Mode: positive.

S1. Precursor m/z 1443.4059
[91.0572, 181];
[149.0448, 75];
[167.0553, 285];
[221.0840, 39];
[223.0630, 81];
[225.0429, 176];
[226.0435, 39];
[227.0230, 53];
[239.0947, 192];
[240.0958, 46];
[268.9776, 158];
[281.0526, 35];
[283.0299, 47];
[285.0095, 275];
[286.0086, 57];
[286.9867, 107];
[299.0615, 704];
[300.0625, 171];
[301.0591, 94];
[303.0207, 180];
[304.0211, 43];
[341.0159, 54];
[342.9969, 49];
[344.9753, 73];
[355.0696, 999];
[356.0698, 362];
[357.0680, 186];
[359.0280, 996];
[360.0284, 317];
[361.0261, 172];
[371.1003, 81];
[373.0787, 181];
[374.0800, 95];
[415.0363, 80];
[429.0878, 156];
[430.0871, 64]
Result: Likely siloxane background ion. Observed at 10.2 min.

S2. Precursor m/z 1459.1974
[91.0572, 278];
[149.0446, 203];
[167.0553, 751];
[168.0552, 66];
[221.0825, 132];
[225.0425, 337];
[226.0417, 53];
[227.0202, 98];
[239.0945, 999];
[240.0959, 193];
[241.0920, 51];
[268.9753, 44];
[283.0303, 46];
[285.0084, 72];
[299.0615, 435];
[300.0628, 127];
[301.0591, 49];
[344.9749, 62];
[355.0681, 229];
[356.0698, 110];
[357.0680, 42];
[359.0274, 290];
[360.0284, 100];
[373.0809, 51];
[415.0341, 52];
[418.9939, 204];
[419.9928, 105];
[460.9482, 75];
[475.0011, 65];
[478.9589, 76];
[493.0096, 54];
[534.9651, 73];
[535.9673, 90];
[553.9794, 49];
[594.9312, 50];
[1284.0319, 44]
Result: Likely siloxane background ion. Observed at 10.2 min.

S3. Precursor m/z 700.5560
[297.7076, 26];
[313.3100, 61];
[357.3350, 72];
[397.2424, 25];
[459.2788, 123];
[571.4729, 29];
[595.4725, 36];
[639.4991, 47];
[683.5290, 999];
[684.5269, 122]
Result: Ion C36H78NO11+, likely [M+NH4]+ of C36H74O11; structure open. Observed at 10.2 min.
Structure candidates for C36H74O11 [M+NH4]+, most likely first: CCCCCCCCCCCCCCCCOCCOCCOCCOCCOCCOCCOCCOCCOCCOCCO, p=48% | something else, p=52%
Peak assignments: 313.3100 = C20H41O2+ | 357.3350 = C22H45O3+ | 459.2788 = C20H43O11+ | 683.5290 = C36H75O11+ loss of NH3 | 684.5269 = C35H74NO11+ loss of CH4

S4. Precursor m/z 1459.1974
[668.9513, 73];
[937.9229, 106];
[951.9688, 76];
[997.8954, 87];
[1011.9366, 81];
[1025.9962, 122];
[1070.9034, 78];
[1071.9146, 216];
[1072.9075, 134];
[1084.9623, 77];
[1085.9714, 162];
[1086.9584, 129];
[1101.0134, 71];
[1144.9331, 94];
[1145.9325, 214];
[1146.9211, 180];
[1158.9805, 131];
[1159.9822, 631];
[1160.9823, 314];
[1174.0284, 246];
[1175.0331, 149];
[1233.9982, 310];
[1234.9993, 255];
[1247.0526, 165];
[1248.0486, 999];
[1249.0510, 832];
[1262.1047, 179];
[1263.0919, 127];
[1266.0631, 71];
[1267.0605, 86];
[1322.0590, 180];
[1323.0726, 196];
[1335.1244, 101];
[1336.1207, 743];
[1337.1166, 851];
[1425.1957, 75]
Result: Likely siloxane background ion. This scan alone may not settle the call. Observed at 10.3 min.

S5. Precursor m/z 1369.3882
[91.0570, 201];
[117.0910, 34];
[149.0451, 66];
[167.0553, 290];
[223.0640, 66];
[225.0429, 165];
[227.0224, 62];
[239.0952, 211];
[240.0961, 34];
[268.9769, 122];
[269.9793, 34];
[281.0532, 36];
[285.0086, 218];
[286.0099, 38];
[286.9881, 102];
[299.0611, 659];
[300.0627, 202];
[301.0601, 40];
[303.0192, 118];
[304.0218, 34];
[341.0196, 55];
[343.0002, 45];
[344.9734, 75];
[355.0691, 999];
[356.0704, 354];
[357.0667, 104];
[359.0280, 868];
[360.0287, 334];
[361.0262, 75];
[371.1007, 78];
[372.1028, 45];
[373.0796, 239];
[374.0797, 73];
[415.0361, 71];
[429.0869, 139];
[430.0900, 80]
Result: Likely siloxane background ion. Observed at 10.4 min.

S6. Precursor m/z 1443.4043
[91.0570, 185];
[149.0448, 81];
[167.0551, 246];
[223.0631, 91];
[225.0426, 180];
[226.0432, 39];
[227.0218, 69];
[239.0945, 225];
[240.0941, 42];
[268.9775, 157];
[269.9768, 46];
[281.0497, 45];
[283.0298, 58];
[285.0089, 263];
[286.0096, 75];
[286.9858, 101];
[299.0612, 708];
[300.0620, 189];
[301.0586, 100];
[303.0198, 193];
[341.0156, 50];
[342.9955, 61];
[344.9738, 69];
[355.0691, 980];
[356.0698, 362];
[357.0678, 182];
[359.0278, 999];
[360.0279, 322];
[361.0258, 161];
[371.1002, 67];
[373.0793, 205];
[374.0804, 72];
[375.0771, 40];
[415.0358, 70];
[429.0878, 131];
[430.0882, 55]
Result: Likely siloxane background ion. Observed at 10.5 min.

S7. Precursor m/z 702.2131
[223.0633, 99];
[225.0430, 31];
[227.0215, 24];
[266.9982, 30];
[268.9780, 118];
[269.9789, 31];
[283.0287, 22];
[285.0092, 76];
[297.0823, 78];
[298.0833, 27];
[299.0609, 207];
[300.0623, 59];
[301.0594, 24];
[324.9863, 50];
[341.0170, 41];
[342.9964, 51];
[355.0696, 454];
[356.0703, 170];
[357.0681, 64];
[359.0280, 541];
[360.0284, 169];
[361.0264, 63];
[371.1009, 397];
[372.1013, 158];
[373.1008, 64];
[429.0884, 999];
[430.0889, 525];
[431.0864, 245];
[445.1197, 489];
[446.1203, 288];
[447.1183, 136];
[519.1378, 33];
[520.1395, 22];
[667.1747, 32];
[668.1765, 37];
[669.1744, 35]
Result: Likely siloxane background ion. Observed at 10.5 min.

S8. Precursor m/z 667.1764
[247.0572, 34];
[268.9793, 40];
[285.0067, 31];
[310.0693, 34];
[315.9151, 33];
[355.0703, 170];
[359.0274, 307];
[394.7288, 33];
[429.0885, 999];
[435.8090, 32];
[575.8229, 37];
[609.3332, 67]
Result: Likely siloxane background ion. Observed at 10.5 min.

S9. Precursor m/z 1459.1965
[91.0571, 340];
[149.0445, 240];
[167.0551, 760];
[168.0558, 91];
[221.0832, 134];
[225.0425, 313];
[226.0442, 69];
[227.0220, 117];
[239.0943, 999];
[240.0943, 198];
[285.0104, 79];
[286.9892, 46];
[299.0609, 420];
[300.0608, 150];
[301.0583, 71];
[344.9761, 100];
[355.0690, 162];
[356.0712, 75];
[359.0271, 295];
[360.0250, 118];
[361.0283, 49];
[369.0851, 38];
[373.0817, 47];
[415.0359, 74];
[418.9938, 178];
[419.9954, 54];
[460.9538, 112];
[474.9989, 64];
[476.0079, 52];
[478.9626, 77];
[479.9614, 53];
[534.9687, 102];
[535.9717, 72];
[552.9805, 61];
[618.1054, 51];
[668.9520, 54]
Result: Likely siloxane background ion. Observed at 10.5 min.

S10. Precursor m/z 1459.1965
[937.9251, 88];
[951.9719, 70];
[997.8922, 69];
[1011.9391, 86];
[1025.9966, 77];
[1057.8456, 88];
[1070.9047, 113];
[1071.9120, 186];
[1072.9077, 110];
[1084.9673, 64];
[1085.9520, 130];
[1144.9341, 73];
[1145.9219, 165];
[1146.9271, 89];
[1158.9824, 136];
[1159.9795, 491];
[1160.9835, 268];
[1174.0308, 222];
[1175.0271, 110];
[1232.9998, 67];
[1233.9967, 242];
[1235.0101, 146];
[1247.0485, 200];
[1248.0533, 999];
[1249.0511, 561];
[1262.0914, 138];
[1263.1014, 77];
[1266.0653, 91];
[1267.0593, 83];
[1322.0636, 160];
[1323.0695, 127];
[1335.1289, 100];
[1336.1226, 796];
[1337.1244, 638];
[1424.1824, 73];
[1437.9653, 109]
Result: Likely siloxane background ion. This scan alone may not settle the call. Observed at 10.5 min.

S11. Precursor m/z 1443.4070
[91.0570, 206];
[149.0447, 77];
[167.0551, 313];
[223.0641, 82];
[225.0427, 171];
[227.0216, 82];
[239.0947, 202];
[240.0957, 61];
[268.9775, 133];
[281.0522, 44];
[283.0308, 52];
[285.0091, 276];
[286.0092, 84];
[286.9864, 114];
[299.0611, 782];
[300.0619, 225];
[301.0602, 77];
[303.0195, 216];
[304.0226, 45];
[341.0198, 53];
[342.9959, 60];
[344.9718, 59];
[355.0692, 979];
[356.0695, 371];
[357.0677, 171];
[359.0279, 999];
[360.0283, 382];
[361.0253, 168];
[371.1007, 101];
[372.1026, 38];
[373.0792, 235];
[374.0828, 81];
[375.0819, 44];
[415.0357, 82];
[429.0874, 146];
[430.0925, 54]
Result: Likely siloxane background ion. Observed at 10.6 min.

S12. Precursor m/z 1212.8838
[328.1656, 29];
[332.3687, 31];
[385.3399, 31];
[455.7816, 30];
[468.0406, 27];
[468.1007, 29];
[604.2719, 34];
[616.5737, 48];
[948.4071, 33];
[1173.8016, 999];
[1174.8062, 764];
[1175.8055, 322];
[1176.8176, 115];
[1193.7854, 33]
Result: Ion formula probably C60H126NO22+. This scan alone may not settle the call. Much of the strong signal is not assigned to this ion. Observed at 10.6 min.

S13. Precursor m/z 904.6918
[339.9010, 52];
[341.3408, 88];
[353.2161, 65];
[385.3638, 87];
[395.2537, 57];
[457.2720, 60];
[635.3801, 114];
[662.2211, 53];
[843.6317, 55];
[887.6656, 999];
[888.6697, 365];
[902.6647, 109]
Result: Ion C46H98NO15+, likely [M+NH4]+ of C46H94O15; structure open. This scan alone may not settle the call. Observed at 10.7 min.
Structure candidates for C46H94O15 [M+NH4]+, most likely first: CCCCCCCCCCCCCCCCCCOCCOCCOCCOCCOCCOCCOCCOCCOCCOCCOCCOCCOCCOCCO, p=39% | something else, p=61%
Peak assignments: 341.3408 = C22H45O2+ | 353.2161 = C16H33O8+ | 887.6656 = C46H95O15+ loss of NH3

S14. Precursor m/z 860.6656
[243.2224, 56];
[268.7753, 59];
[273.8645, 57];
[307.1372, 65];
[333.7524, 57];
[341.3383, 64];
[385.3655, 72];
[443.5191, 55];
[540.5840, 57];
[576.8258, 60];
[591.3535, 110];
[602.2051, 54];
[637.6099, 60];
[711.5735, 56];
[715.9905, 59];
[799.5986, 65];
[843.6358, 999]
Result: [M+NH4]+ of C44H90O14; a weak lead is CCCCCCCCCCCCCCCCCCOCCOCCOCCOCCOCCOCCOCCOCCOCCOCCOCCOCCOCCO or something close to it. This scan alone may not settle the call. Observed at 10.8 min.
Structure candidates for C44H90O14 [M+NH4]+, most likely first: CCCCCCCCCCCCCCCCCCOCCOCCOCCOCCOCCOCCOCCOCCOCCOCCOCCOCCOCCO, p=55% | something else, p=45%
Peak assignments: 307.1372 = C13H23O8+ | 385.3655 = C24H49O3+ | 637.6099 = C41H81O4+ | 711.5735 = C42H79O8+ loss of C2H15NO6 | 843.6358 = C44H91O14+ loss of NH3

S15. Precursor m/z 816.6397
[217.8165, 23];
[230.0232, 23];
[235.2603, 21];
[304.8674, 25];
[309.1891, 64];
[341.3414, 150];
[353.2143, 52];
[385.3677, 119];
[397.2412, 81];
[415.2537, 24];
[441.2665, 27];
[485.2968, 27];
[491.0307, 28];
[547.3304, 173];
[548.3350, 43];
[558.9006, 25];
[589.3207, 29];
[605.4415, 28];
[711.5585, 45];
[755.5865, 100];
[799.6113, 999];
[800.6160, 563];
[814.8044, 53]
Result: Ion C42H90NO13+, likely [M+NH4]+ of C42H86O13; structure open. This scan alone may not settle the call. Observed at 10.8 min.
Structure candidates for C42H86O13 [M+NH4]+, most likely first: CCCCCCCCCCCCCCCCCCOCCOCCOCCOCCOCCOCCOCCOCCOCCOCCOCCOCCO, p=30% | something else, p=70%
Peak assignments: 309.1891 = C14H29O7+ | 341.3414 = C22H45O2+ | 385.3677 = C24H49O3+ | 397.2412 = C18H37O9+ | 547.3304 = C24H51O13+ | 711.5585 = C38H79O11+ loss of C4H11NO2 | 755.5865 = C40H83O12+ loss of C2H7NO | 799.6113 = C42H87O13+ loss of NH3

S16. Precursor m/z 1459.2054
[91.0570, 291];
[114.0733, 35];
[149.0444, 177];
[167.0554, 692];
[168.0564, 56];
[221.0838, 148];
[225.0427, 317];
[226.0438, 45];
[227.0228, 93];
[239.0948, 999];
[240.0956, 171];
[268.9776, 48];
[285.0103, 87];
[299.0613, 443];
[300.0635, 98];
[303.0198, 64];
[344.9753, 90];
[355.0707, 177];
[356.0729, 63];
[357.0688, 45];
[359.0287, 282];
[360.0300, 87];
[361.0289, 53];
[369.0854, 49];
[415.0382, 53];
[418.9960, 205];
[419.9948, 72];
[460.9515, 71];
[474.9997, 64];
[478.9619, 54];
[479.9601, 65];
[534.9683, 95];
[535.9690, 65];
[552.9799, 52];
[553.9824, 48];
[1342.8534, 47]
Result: Likely siloxane background ion. Observed at 10.8 min.

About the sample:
Acquired on: LTQ Orbitrap Elite
Method: HCD 25 fragmentation
Run type: standard
Material: palytoxin standard
Title: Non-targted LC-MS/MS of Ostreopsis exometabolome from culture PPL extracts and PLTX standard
